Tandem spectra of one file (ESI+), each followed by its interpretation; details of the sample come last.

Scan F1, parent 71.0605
s (30-100%): m/z 71.061 [C3H7N2+ (precursor)] 54.034 [C3H4N+ (loss of NH3)]
ID: Tentatively Aminopropionitrile, N#CCCN or a related isomer (C3H6N2, [M+H]+). Confidence 0.51. Observed at 127 s.
Candidates for C3H6N2 [M+H]+, with the chance of each: 0.47 Aminopropionitrile, N#CCCN; 0.53 something else

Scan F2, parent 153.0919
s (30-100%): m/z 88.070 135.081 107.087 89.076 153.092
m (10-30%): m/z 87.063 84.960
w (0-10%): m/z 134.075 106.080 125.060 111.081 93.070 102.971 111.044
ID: Mass differences fit H2O to 135.081, CH2O2 to 107.087, CH2O2 + H2O to 89.076. Observed at 118 s.

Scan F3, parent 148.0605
s (30-100%): m/z 84.045 [C4H6NO+ (loss of CH2O2 + H2O)] 86.097 102.055 [C4H8NO2+ (loss of CH2O2)] 88.076
m (10-30%): m/z 130.050 [C5H8NO3+ (loss of H2O)] 70.065 [C4H8N+ (loss of CH2O4)] 112.112 130.123 112.076 130.086 148.061 [C5H10NO4+ (precursor)]
w (0-10%): m/z 102.092 72.081 106.065 130.065 130.029 58.065 120.012 120.044 92.050 120.081 74.096 137.171 100.112
ID: [M+H]+ of C5H9NO4, probably glutamic acid, NC(CCC(=O)O)C(=O)O. Confidence 0.79. Observed at 118 s.
Candidates for C5H9NO4 [M+H]+, with the chance of each: 0.79 glutamic acid, NC(CCC(=O)O)C(=O)O; 0.04 threo-beta-Methylaspartic acid, CC(C(=O)O)C(N)C(=O)O; 0.17 something else

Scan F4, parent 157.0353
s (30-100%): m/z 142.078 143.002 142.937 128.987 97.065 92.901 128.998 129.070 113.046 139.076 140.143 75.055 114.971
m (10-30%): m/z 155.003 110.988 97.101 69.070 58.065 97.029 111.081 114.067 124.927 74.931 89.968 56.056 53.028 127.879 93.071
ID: Mass differences fit CO2 to 113.046. Small ions: 97.029 C5H5O2+. Observed at 123 s.

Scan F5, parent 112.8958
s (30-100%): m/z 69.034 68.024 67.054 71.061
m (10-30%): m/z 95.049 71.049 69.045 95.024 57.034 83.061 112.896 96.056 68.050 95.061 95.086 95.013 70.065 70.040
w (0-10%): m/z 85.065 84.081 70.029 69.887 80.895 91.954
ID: No confident match or formula. Observed at 116 s.

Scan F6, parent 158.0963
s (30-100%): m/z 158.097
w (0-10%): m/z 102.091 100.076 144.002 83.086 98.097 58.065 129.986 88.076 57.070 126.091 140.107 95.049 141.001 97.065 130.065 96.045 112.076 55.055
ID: Best ion formula, uncertain: C11H12N+. The call may need more than this one scan. Observed at 121 s.

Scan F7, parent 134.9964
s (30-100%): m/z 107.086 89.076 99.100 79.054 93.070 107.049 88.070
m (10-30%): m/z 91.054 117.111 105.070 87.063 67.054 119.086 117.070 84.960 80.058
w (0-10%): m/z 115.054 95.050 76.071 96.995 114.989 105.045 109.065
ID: Likely inorganic or metal-containing ion. A better scan would help confirm this. Confidence 0.78. Observed at 126 s.

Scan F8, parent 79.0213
s (30-100%): m/z 79.021 [C2H7OS+ (precursor)] 63.998
m (10-30%): m/z 61.011 [C2H5S+ (loss of H2O)]
w (0-10%): m/z 62.019 62.990
ID: C2H6OS, seen as [M+H]+; assigned to Dimethyl sulfoxide, C[S+](C)[O-]. Confidence 0.90. Observed at 122 s.
Candidates for C2H6OS [M+H]+, with the chance of each: 0.90 Dimethyl sulfoxide, C[S+](C)[O-]; 0.10 something else

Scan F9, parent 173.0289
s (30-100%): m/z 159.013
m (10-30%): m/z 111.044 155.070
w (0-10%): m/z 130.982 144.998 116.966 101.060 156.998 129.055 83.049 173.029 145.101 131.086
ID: Small ions: 111.044 C6H7O2+, 101.060 C5H9O2+. Observed at 120 s.

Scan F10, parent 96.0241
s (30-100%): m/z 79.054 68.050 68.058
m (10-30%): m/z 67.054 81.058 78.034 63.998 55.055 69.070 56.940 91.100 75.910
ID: Mass differences fit CH4O to 63.998. Observed at 125 s.

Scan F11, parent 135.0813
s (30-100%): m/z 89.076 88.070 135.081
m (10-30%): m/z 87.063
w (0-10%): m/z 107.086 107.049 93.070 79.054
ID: Mass differences fit CH2O2 to 89.076. Small ions: 107.086 C8H11+. Observed at 119 s.

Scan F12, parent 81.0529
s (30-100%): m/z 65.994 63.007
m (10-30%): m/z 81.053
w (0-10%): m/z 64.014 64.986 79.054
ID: Best ion formula, uncertain: C5H6N+. The selected precursor is its M+1 isotope peak. Observed at 118 s.

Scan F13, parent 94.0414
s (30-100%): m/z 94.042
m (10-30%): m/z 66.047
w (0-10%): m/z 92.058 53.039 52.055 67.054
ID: Mass differences fit CO to 66.047. Small ions: 53.039 C4H5+. Observed at 125 s.

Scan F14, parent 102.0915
s (30-100%): m/z 102.092 [C5H12NO+ (precursor)] 74.024 74.060 [C3H8NO+ (loss of C2H4)]
m (10-30%): m/z 58.065 [C3H8N+ (loss of C2H4O)] 84.045 56.050 [C3H6N+ (loss of C2H6O)]
w (0-10%): m/z 74.097 [C4H12N+ (loss of CO)] 85.029 57.070 [C4H9+ (loss of CH3NO)] 60.045 72.081 84.081
ID: Composition C5H12NO+; not identified further. Confidence 1.00. Observed at 123 s.

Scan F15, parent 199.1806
s (30-100%): m/z 74.097 [C4H12N+] 199.181 [C11H23N2O+ (precursor)] 100.076 [C5H10NO+ (loss of C6H13N)]
w (0-10%): m/z 83.086 [C6H11+] 69.070 72.045 117.102 171.117 157.101
ID: Tentatively 3-cyclohexyl-1,1-diethylurea, CCN(CC)C(=O)NC1CCCCC1 or a related isomer (C11H22N2O, [M+H]+). Confidence 0.51. Observed at 123 s.
Candidates for C11H22N2O [M+H]+, with the chance of each: 0.28 3-cyclohexyl-1,1-diethylurea, CCN(CC)C(=O)NC1CCCCC1; 0.72 something else

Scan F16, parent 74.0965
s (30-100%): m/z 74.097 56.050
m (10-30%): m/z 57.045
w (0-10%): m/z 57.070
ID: Best ion formula, uncertain: C4H12N+. Observed at 118 s.

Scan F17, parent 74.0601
s (30-100%): m/z 74.060 [C3H8NO+ (precursor)] 56.050 [C3H6N+ (loss of H2O)] 57.045
w (0-10%): m/z 57.070
ID: C3H8NO+; most likely C3H7NO as [M+H]+. No structure assigned. Confidence 0.98. Observed at 118 s.
Candidates for C3H7NO [M+H]+, with the chance of each: 0.18 N-Methylacetamide, CNC(C)=O; 0.08 Dimethylformamide, CN(C)C=O; 0.05 Oxazolidine, C1COCN1; 0.05 Acetone oxime, CC(C)=NO; 0.04 Propanamide, CCC(N)=O; 0.60 something else

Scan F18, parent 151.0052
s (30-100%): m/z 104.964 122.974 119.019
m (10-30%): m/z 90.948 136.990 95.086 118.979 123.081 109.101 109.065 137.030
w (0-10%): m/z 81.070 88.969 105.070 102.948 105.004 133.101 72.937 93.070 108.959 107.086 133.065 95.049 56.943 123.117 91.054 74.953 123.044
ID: Likely inorganic or metal-containing ion. Confidence 0.80. Observed at 125 s.

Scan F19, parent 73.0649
s (30-100%): m/z 55.055 [C4H7+ (loss of H2O)] 73.065 [C4H9O+ (precursor)]
w (0-10%): m/z 56.050 58.042 53.039
ID: C4H9O+; most likely C4H8O as [M+H]+. No structure assigned. Confidence 0.95. Observed at 123 s.
Candidates for C4H8O [M+H]+, with the chance of each: 0.47 Butanone, CCC(C)=O; 0.11 2-methylpropanal, CC(C)C=O; 0.42 something else

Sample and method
MS platform: Q Exactive HF
This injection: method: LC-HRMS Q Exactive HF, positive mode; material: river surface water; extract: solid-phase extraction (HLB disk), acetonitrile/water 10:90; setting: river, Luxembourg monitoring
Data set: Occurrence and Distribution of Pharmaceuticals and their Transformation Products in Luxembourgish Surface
